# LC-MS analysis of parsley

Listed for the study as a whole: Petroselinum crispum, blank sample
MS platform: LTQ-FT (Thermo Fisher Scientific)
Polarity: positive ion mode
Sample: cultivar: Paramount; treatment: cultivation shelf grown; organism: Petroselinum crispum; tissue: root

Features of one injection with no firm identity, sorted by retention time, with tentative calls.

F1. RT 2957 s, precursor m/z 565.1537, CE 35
over 60%: 271.0966 [C16H15O4+] / 433.1786
5 to 25%: 403.1049 / 547.2535
up to 5%: 317.2054 / 521.3323
Best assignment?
Ion formula probably C26H29O14+. A better scan would help confirm this.

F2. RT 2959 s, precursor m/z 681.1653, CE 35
over 60%: 301.1010 [C24H13+]
25 to 60%: 549.2050
5 to 25%: 286.1886 / 463.1172 / 595.1785
up to 5%: 258.1330 / 433.3159 / 505.1848 / 531.1688 / 648.2675
What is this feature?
C30H33O18+; most likely C30H32O18 as [M+H]+. No structure assigned. A better scan would help confirm this.
Chance of each structure for C30H32O18 [M+H]+: Chrysoeriol 7-O-(6''-malonyl-apiosyl-glucoside), COc1cc(-c2cc(=O)c3c(O)cc(OC4OC(COC(=O)CC(=O)O)C(O)C(O)C4OC4OCC(O)(CO)C4O)cc3o2)ccc1O, p=0.10 | other, p=0.90

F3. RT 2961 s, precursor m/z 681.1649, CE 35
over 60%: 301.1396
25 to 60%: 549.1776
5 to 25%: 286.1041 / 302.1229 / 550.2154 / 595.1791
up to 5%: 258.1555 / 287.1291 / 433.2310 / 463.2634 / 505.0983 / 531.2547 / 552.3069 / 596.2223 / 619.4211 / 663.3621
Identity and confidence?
Ion formula probably C30H33O18+. A better scan would help confirm this. Some main peaks are unassigned, so the spectrum may be mixed.
